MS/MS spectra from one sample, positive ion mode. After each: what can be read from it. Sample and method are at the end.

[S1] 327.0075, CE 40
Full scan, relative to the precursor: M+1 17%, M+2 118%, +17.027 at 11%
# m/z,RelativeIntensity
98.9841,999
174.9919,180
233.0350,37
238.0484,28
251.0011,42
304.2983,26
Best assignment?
Best ion formula, uncertain: C9H19Cl3O4P+. Likely class: Organic phosphoric acids and derivatives. (p = 0.88). Retention 1045 s.
Possible structures for C9H18Cl3O4P [M+H]+ (probability): Tris(1-chloro-2-propyl)phosphate, CC(CCl)OP(=O)(OC(C)CCl)OC(C)CCl 0.30; Tris(2-chloropropyl) phosphate, CC(Cl)COP(=O)(OCC(C)Cl)OCC(C)Cl 0.04; none of these 0.66

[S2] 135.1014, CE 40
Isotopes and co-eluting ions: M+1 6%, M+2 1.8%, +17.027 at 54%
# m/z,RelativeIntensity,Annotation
73.0646,999,C4H9O+
89.0594,192,C4H9O2+
95.0491,224,
107.0488,425,
107.0853,200,
Which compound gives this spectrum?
[M+H]+ of C6H14O3; best candidate, uncertain: 2-(2-Ethoxyethoxy)ethanol, CCOCCOCCO. Likely class: Organooxygen compounds. (p = 0.53). Retention 1041 s.
Possible structures for C6H14O3 [M+H]+ (probability): 2-(2-Ethoxyethoxy)ethanol, CCOCCOCCO 0.53; none of these 0.47

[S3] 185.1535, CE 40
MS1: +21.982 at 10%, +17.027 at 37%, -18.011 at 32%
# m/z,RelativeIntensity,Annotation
55.0545,550,C4H7+
69.0698,975,C5H9+
71.0489,441,C4H7O+
81.0698,665,C6H9+
83.0855,581,C6H11+
85.0650,453,C5H9O+
93.0696,452,C7H9+
95.0854,584,C7H11+
97.0644,474,C6H9O+
97.1011,522,C7H13+
107.0853,862,C8H11+
109.1014,653,C8H13+
111.0806,486,C7H11O+
121.1013,907,C9H13+
139.1113,891,C9H15O+
167.1067,627,
167.1431,623,C11H19O+
185.1532,999,precursor
Identity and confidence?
Tentatively delta-Undecalactone, CCCCCCC1CCCC(=O)O1 or a related isomer (C11H20O2, [M+H]+). (p = 0.58). Retention 1045 s.
Possible structures for C11H20O2 [M+H]+ (probability): delta-Undecalactone, CCCCCCC1CCCC(=O)O1 0.30; CCCCCCC1(C)CCC(=O)O1 0.04; none of these 0.66

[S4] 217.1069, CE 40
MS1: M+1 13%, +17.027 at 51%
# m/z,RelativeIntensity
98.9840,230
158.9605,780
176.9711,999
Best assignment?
Likely inorganic or metal-containing ion. (p = 0.80). Retention 1040 s.

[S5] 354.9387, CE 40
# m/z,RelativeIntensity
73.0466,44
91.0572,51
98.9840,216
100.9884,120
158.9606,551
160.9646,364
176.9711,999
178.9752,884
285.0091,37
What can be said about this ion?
Likely inorganic or metal-containing ion. (p = 0.80). Retention 1041 s.

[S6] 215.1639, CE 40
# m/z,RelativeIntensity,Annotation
90.0912,82,
109.1013,112,C8H13+
125.0070,101,
127.1116,999,C8H15O+
207.7778,80,
Which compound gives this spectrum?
Best ion formula, uncertain: C12H23O3+. (p = 0.84) The spectrum may be mixed. Retention 1045 s.
Possible structures for C12H22O3 [M+H]+ (probability): (3-methyloxiran-2-yl)methyl octanoate, CCCCCCCC(=O)OCC1OC1C 0.09; 1-(4,5-dimethyloxolan-2-yl)ethyl 2-methylpropanoate, CC(C)C(=O)OC(C)C1CC(C)C(C)O1 0.04; (2,4,4-trimethyloxolan-2-yl)methyl 2-methylpropanoate, CC(C)C(=O)OCC1(C)CC(C)(C)CO1 0.04; none of these 0.83

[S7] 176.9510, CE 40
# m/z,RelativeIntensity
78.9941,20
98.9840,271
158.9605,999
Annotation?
Likely inorganic or metal-containing ion. (p = 0.80) The spectrum may be mixed. Retention 1041 s.

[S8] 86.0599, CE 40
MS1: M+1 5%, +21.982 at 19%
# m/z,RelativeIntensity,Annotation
56.0501,8,C3H6N+
69.0334,48,C4H5O+
86.0599,999,precursor
What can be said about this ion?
Likely formula C4H7NO ([M+H]+, ion C4H8NO+). (p = 0.87). Retention 1042 s.
Possible structures (probability): 2-Pyrrolidinone, OC1=NCCC1 as [M+H]+ 0.15; gamma-Aminobutyric acid, NCCCC(=O)O as [M+H-H2O]+ 0.07; none of these 0.78

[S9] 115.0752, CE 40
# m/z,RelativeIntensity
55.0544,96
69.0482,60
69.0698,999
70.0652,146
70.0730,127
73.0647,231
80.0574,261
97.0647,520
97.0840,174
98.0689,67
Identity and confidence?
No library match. No formula scored well. Mass differences fit H2O to 97.0647, CH2O2 to 69.0698. Fragments with one fitting formula: 97.0647 C6H9O+, 73.0647 C4H9O+, 70.0652 C4H8N+, 69.0698 C5H9+, 55.0544 C4H7+. The spectrum may be mixed. Retention 1041 s.

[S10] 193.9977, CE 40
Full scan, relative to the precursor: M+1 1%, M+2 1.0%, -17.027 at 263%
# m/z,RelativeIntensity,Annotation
72.0806,68,
98.9840,163,
123.0112,29,
158.9606,551,CH5O5P2+
176.9712,999,CH7O6P2+
What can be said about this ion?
Likely Medronic acid, O=P(O)(O)CP(=O)(O)O (CH6O6P2, [M+NH4]+). Likely class: Organic phosphonic acids and derivatives. (p = 0.80). Retention 1045 s.
Possible structures for CH6O6P2 [M+NH4]+ (probability): Medronic acid, O=P(O)(O)CP(=O)(O)O 0.80; none of these 0.20

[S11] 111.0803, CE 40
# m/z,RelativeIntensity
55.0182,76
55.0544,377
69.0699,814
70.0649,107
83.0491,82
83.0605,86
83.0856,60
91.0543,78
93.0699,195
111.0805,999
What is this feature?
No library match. No formula scored well. Mass differences fit C2H2O to 69.0699. Fragments with one fitting formula: 93.0699 C7H9+, 83.0856 C6H11+, 83.0605 C4H7N2+, 83.0491 C5H7O+, 70.0649 C4H8N+, 69.0699 C5H9+, 55.0544 C4H7+, 55.0182 C3H3O+. The spectrum may be mixed. Retention 1039 s.

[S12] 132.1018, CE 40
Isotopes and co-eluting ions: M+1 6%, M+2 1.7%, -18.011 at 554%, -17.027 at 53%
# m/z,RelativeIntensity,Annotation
70.0651,65,C4H8N+
84.0807,25,C5H10N+
88.0756,41,C4H10NO+
90.0550,21,C3H8NO2+
102.0458,6,
114.0913,196,C6H12NO+
132.1019,999,precursor
Best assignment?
Tentatively 4-(2-Hydroxyethyl)morpholine, OCCN1CCOCC1 or a related isomer (C6H13NO2, [M+H]+). (p = 0.54). Retention 1044 s.
Possible structures for C6H13NO2 [M+H]+ (probability): 4-(2-Hydroxyethyl)morpholine, OCCN1CCOCC1 0.54; none of these 0.46

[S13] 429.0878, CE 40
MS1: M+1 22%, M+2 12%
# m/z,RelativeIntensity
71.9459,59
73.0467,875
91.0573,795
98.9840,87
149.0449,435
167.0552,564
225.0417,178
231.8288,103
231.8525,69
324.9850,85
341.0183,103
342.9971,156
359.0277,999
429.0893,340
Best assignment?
Likely siloxane background ion. (p = 0.95). Retention 1041 s.

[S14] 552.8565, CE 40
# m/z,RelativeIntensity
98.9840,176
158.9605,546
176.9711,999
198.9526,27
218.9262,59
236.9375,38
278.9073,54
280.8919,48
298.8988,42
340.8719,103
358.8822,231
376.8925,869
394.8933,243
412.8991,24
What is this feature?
Likely inorganic or metal-containing ion. (p = 0.80) The spectrum may be mixed. Retention 1042 s.

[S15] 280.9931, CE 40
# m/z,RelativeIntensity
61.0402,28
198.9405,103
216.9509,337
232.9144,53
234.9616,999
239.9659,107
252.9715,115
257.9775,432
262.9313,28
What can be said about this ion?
Likely inorganic or metal-containing ion. (p = 0.80). Retention 1043 s.

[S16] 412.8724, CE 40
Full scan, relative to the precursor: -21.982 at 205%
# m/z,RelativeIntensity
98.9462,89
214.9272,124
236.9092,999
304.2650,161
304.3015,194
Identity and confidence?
Likely inorganic or metal-containing ion. (p = 0.65). Retention 1044 s.

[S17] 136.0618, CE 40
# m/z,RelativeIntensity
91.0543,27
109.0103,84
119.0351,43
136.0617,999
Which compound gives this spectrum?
Ion formula C5H6N5+; adduct and structure open. The spectrum may be mixed. Retention 1039 s.

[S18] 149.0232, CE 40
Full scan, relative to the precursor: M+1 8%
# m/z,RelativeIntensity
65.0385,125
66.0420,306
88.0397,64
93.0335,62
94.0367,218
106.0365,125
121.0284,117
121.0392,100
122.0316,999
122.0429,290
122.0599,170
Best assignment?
Best ion formula, uncertain: C8H5O3+. Some main peaks are unassigned, so the spectrum may be mixed. Retention 1045 s.

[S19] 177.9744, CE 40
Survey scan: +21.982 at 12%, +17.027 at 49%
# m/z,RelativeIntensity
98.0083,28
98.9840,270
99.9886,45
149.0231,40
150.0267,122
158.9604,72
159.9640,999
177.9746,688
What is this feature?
Ion formula CH7O6P2+; adduct and structure open. What was isolated is the M+1 isotope of that ion. Retention 1044 s.

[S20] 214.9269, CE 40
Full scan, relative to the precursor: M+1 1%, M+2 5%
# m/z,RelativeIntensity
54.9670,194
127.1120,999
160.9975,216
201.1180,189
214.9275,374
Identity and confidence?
Best ion formula, uncertain: CH6KO6P2+. Another ion of the same compound would help confirm this. Retention 1041 s.

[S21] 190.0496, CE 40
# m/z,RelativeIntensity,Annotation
65.0386,28,
70.0651,41,
98.0600,205,
116.0705,391,
121.0283,113,C7H5O2+
121.0391,33,
149.0233,999,C8H5O3+
What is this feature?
Best ion formula, uncertain: C10H8NO3+. (p = 0.86) The spectrum may be mixed. Retention 1042 s.

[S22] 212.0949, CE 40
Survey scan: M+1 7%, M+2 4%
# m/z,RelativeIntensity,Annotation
58.0653,189,C3H8N+
59.0490,95,C3H7O+
72.0807,591,C4H10N+
88.0754,92,C4H10NO+
90.0913,999,C4H12NO+
91.0947,40,
102.0007,76,C3H4NOS+
123.0103,83,C3H7O3S+
124.0133,44,
125.0067,971,
140.9996,72,
158.0252,55,
168.0689,31,
170.0637,345,
Which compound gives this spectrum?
Likely formula C7H17NO4S ([M+H]+, ion C7H18NO4S+). Likely class: Organic sulfonic acids and derivatives. (p = 0.74). Retention 1042 s.
Possible structures for C7H17NO4S [M+H]+ (probability): C[N+](C)(CCO)CCCS(=O)(=O)[O-] 0.34; CCN(CCO)CCCS(=O)(=O)O (in silico) 0.04; none of these 0.62

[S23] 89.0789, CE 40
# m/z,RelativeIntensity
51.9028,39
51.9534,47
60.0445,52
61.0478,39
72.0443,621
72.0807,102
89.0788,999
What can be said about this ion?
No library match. No formula scored well. The spectrum may be mixed. Retention 1039 s.

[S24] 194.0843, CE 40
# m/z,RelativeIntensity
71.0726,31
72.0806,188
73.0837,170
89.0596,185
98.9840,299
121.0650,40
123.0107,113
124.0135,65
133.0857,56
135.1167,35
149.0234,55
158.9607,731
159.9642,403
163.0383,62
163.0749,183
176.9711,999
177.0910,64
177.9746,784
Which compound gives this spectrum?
Ion formula C7H16NO3S+; adduct and structure open. Another ion of the same compound would help confirm this. Some main peaks are unassigned, so the spectrum may be mixed. The spectrum may be mixed. Retention 1044 s.

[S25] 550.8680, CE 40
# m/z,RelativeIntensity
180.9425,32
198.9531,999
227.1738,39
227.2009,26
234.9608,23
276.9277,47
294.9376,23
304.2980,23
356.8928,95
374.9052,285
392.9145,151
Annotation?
Likely inorganic or metal-containing ion. (p = 0.80) The spectrum may be mixed. Retention 1041 s.

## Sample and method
MS platform: Thermo Q Exactive HF-X Orbitrap
Run type: pooled QC
Method: data-dependent MS/MS, positive mode
This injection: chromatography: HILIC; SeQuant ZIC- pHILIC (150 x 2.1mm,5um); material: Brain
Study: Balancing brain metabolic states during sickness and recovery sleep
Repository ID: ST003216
